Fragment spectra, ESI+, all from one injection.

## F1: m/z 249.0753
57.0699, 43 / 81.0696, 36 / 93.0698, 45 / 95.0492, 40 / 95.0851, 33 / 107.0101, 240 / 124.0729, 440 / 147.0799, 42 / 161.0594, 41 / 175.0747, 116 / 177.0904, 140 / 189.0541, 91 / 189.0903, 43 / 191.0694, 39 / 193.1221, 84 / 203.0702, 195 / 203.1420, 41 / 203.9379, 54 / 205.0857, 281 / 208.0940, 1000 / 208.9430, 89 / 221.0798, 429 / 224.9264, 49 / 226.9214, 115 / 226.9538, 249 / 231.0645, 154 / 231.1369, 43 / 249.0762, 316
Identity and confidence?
Ion formula C13H13O5+; adduct and structure open. A better scan would help confirm this. Some main peaks are unassigned, so the spectrum may be mixed. It comes off at 1.6 min.

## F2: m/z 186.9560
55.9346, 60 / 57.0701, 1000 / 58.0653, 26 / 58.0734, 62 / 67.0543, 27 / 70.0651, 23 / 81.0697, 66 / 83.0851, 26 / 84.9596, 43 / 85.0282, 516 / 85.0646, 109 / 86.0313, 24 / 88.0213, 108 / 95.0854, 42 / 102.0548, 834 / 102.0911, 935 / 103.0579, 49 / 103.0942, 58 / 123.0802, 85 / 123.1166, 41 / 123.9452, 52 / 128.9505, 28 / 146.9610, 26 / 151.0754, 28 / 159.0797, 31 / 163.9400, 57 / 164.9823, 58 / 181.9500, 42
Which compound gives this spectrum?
Formula: undetermined. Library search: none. It comes off at 2.8 min.

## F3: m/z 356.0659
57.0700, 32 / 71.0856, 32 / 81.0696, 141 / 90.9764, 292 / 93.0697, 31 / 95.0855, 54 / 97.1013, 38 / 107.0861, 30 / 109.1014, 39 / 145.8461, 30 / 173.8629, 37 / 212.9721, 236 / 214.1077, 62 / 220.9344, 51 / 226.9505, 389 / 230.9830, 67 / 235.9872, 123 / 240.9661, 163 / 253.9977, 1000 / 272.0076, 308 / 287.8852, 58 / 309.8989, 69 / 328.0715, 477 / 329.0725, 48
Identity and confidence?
Mass differences fit CO to 328.0715. Low-mass fragments fit 95.0855 C7H11+, 81.0696 C6H9+. Formula: undetermined. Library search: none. It comes off at 2.9 min.

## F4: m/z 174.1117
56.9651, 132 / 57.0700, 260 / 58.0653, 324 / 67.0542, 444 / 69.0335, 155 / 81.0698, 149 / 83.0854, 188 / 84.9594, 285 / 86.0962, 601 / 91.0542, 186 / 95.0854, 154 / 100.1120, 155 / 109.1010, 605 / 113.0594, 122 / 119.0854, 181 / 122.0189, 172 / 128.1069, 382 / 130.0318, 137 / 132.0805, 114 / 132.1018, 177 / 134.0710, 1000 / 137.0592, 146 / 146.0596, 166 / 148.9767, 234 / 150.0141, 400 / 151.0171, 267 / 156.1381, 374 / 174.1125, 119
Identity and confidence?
Likely formula C8H15NO3 ([M+H]+, ion C8H16NO3+). It comes off at 3.8 min.

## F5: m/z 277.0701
57.0700, 88 / 81.0696, 146 C6H9+ / 93.0697, 122 C7H9+ / 95.0853, 88 / 99.9477, 83 / 107.0853, 97 / 121.1008, 95 / 149.1321, 82 / 161.1324, 92 / 163.1478, 189 / 171.1166, 81 / 175.0741, 128 C11H11O2+ / 203.0699, 466 C12H11O3+ (loss of C2H2O3) / 205.0859, 109 C12H13O3+ (loss of C2O3) / 212.9714, 552 / 213.9220, 115 / 217.0855, 134 / 217.1940, 82 / 226.9505, 896 / 227.9534, 84 / 230.9817, 326 / 231.0646, 1000 C13H11O4+ (loss of CH2O2) / 233.0802, 189 C13H13O4+ (loss of CO2) / 235.9872, 805 / 253.9978, 100 / 259.0594, 765 C14H11O5+ (loss of H2O) / 272.0797, 87 / 277.0694, 119 C14H13O6+ (precursor)
Best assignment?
Likely formula C14H12O6 ([M+H]+, ion C14H13O6+). Estimated probability 0.87. It comes off at 4.0 min.

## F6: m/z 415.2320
55.0545, 53 C4H7+ / 58.0653, 1000 C3H8N+ / 62.8980, 50 / 90.9766, 59 / 97.0641, 48 C6H9O+ / 105.0695, 57 C8H9+ / 115.0864, 54 C5H11N2O+ / 119.0851, 243 C9H11+ / 132.0808, 65 C9H10N+ / 163.1498, 51 / 168.1005, 56 / 171.1489, 266 C9H19N2O+ / 189.1018, 124 C11H13N2O+ / 199.1441, 85 C10H19N2O2+ / 200.0914, 343 C9H14NO4+ / 214.1075, 92 C10H16NO4+ / 217.0974, 117 C12H13N2O2+ / 238.1549, 230 C12H20N3O2+ / 240.1730, 52 / 256.1808, 237 C16H22N3+ / 312.1693, 613 C18H22N3O2+ / 313.1737, 77 / 343.3826, 52 / 358.2118, 78 C20H28N3O3+ (loss of C2H3NO) / 373.1181, 312 / 374.1621, 85 / 398.2685, 497 / 415.2352, 86 C22H31N4O4+ (precursor)
What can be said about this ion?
Tentatively Tentoxin, CC(C)CC1NC(=O)C(C)N(C)C(=O)CNC(=O)C(=Cc2ccccc2)N(C)C1=O or a related isomer (C22H30N4O4, [M+H]+). Class: Carboxylic acids and derivatives. Estimated probability 0.68. It comes off at 5.3 min.
Structure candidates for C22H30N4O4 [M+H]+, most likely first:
- Tentoxin, CC(C)CC1NC(=O)C(C)N(C)C(=O)CNC(=O)C(=Cc2ccccc2)N(C)C1=O (0.68)
- CC(C)CC1NC(=O)C(=Cc2ccccc2)N(C)C(=O)CNC(=O)C(C)N(C)C1=O (0.03)
- not listed (0.29)

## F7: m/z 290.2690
55.0544, 38 C4H7+ / 56.0496, 42 C3H6N+ / 57.0701, 110 C4H9+ / 58.0653, 78 C3H8N+ / 74.0598, 77 C3H8NO+ / 81.0333, 33 C5H5O+ / 81.0697, 149 C6H9+ / 88.0753, 39 C4H10NO+ / 95.0852, 185 C7H11+ / 105.0693, 38 C8H9+ / 122.0808, 106 C4H12NO3+ / 123.0438, 44 / 123.0799, 152 C8H11O+ / 145.1010, 31 / 151.0388, 27 / 167.0336, 46 / 177.0544, 32 / 193.0492, 90 / 203.0697, 41 / 205.0490, 39 / 217.0866, 44 / 229.0863, 28 / 242.2475, 417 C15H32NO+ (loss of CH4O2) / 243.2501, 45 / 245.0803, 88 / 245.1178, 30 / 273.0747, 88 / 290.2681, 1000 C16H36NO3+ (precursor)
What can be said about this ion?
Best ion formula, uncertain: C16H36NO3+. Estimated probability 0.66. It comes off at 5.4 min.
Structure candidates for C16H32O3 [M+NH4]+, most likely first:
- 16-hydroxypalmitic acid, O=C(O)CCCCCCCCCCCCCCCO (0.16)
- hydroxyhexadecanoate, CCCCCCCCCCCCCCC(O)C(=O)O (0.03)
- not listed (0.81)

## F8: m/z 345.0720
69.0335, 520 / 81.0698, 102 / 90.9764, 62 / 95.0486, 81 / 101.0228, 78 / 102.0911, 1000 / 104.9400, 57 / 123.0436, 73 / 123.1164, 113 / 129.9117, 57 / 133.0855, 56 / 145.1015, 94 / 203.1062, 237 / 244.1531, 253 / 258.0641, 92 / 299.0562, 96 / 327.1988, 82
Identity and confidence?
Low-mass fragments fit 145.1015 C11H13+, 133.0855 C6H13O3+, 123.1164 C9H15+, 123.0436 C7H7O2+, 102.0911 C5H12NO+, 101.0228 C4H5O3+, 81.0698 C6H9+, 69.0335 C4H5O+. Tentative formulas, best first: C11H18N2NaO7S+ (score 0.41, explains 69%). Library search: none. It comes off at 5.6 min.

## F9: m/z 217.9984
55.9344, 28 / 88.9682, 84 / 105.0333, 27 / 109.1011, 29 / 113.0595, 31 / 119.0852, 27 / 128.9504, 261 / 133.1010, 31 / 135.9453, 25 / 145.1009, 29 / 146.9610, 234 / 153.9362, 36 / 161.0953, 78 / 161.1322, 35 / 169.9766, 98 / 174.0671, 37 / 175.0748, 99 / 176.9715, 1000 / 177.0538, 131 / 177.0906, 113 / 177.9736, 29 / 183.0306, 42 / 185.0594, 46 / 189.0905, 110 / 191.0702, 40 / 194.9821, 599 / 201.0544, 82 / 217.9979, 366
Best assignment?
Probably not a sample metabolite as such: iron adduct ion, FeC5H10N2O4+. Estimated probability 0.75. It comes off at 6.0 min.

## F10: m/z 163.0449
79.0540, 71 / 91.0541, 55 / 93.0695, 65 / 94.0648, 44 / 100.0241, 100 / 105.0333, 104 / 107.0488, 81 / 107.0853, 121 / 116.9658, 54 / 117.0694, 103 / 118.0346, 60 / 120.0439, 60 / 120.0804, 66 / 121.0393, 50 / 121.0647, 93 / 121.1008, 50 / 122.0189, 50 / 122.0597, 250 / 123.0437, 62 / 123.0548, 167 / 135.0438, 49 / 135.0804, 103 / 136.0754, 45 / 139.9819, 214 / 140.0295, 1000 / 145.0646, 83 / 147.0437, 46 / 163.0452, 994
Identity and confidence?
Low-mass fragments fit 117.0694 C9H9+, 91.0541 C7H7+. Formula: undetermined. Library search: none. It comes off at 6.1 min.

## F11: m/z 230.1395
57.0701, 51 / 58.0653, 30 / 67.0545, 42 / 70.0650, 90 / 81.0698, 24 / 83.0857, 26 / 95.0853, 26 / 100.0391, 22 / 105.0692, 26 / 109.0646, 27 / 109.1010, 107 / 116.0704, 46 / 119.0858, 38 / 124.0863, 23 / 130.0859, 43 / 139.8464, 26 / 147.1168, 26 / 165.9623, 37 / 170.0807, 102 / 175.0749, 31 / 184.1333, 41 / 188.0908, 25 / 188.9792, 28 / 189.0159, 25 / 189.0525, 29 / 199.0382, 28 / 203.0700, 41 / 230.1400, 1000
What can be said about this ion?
Best ion formula, uncertain: C12H16N5+. This spectrum alone may not be enough to confirm it. It comes off at 6.3 min.

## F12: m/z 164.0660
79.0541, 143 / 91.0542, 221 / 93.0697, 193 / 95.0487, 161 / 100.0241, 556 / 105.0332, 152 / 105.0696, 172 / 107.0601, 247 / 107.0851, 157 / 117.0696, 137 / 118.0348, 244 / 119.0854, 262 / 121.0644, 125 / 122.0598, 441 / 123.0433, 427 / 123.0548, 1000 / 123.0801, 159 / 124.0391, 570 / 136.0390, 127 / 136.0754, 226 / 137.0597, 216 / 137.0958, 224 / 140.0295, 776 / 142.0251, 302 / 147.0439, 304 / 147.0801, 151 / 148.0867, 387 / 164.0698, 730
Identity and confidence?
Low-mass fragments fit 119.0854 C9H11+, 117.0696 C9H9+, 105.0696 C8H9+, 95.0487 C6H7O+, 93.0697 C7H9+, 91.0542 C7H7+. Formula: undetermined. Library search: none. It comes off at 6.4 min.

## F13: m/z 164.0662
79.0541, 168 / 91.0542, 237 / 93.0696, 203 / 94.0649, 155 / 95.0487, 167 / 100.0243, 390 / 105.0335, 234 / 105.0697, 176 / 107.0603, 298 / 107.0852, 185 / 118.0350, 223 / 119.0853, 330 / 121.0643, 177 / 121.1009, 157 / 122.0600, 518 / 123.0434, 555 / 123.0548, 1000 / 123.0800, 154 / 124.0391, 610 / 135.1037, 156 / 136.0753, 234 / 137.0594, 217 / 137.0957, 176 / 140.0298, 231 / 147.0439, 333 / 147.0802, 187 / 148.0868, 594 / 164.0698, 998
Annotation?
Low-mass fragments fit 119.0853 C9H11+, 105.0697 C8H9+, 95.0487 C6H7O+, 94.0649 C6H8N+, 93.0696 C7H9+, 91.0542 C7H7+, 79.0541 C6H7+. Formula: undetermined. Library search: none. It comes off at 7.1 min.

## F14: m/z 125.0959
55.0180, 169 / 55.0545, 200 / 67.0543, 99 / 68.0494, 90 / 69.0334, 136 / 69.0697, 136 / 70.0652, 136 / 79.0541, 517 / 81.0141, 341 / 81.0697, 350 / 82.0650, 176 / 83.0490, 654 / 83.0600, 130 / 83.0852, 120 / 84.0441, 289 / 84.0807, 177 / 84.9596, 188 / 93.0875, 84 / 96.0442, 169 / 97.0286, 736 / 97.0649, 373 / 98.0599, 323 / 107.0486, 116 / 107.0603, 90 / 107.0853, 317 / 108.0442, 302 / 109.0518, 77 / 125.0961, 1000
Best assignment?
Mass differences fit H2O to 107.0853, C2H4 to 97.0649, C3H6 to 83.0490, C2H6O to 79.0541. Low-mass fragments fit 107.0853 C8H11+, 97.0649 C6H9O+, 84.0807 C5H10N+, 83.0852 C6H11+, 83.0600 C4H7N2+, 83.0490 C5H7O+, 82.0650 C5H8N+, 81.0697 C6H9+, 79.0541 C6H7+, 70.0652 C4H8N+, 69.0697 C5H9+, 69.0334 C4H5O+, 68.0494 C4H6N+, 67.0543 C5H7+, 55.0545 C4H7+, 55.0180 C3H3O+. Formula: undetermined. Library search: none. It comes off at 7.8 min.

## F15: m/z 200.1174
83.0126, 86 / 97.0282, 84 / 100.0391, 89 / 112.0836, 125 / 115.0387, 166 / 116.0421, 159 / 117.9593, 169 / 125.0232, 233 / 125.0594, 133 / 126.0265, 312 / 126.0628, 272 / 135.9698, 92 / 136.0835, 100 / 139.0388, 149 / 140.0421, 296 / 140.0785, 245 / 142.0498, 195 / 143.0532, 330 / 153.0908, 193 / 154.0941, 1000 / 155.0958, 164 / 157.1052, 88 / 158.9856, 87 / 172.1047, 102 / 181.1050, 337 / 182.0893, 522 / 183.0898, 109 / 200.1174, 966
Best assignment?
Low-mass fragments fit 142.0498 C6H8NO3+. Formula: undetermined. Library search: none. It comes off at 8.4 min.

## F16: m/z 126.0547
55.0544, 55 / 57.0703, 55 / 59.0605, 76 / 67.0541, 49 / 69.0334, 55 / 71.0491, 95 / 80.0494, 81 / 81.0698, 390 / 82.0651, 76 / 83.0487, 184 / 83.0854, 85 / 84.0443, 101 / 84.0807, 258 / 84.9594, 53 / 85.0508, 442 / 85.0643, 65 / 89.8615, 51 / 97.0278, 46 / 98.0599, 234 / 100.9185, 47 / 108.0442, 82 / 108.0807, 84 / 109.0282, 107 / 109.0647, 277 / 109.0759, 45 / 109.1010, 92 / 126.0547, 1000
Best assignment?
Likely formula C6H7NO2 ([M+H]+, ion C6H8NO2+). It comes off at 8.5 min.

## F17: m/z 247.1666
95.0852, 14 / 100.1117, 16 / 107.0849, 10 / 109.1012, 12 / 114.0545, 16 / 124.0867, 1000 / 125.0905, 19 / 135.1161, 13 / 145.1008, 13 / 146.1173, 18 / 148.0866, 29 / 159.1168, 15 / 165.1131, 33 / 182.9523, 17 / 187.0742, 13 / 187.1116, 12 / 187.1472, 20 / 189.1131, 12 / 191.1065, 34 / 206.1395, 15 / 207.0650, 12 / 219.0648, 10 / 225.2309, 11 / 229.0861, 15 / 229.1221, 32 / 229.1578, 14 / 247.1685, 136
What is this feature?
The ion at 124.0867 would be the monomer if this is a proton-bound dimer. Low-mass fragments fit 124.0867 C6H10N3+. Tentative formulas, best first: C12H19N6+ (score 0.34, explains 55%). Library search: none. It comes off at 8.5 min.

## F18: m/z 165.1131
69.0334, 30 / 81.0698, 82 C6H9+ (loss of C2H4N4) / 83.0127, 51 / 83.0602, 28 / 91.0541, 29 / 93.0695, 61 / 95.0488, 53 / 95.0853, 64 / 105.0699, 88 / 107.0602, 654 C6H7N2+ (loss of C2H6N2) / 119.0854, 96 / 120.0806, 135 / 123.0451, 95 / 123.0547, 117 / 123.0803, 56 / 124.0391, 263 / 124.0756, 98 / 124.0868, 238 C6H10N3+ (loss of C2H3N) / 124.9996, 28 / 125.0232, 72 / 125.0599, 51 / 137.0595, 64 / 137.0960, 72 / 142.9666, 243 / 147.0441, 141 / 147.0800, 70 / 148.0866, 1000 C8H10N3+ (loss of NH3) / 165.1131, 537 C8H13N4+ (precursor)
What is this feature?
Likely formula C8H12N4 ([M+H]+, ion C8H13N4+). Estimated probability 0.83. It comes off at 8.7 min.

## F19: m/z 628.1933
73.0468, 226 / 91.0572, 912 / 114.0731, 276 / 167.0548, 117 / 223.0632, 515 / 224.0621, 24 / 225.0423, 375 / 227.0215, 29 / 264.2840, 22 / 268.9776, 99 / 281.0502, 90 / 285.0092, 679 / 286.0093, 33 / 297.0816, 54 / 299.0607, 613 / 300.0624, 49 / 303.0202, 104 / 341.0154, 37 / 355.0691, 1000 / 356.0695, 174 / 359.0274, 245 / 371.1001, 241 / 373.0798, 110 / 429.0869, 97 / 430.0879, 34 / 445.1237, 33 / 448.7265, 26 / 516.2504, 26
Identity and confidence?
Likely siloxane background ion. Estimated probability 0.95. It comes off at 9.1 min.

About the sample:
Instrument: Q Exactive
Preparation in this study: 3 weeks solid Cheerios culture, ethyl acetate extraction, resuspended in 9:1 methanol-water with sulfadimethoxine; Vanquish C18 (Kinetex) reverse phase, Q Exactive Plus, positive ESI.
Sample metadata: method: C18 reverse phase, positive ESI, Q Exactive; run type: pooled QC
Data set: Chemical and Genetic Fungal Diversity
Keywords: LCMS, ALTERNARIA
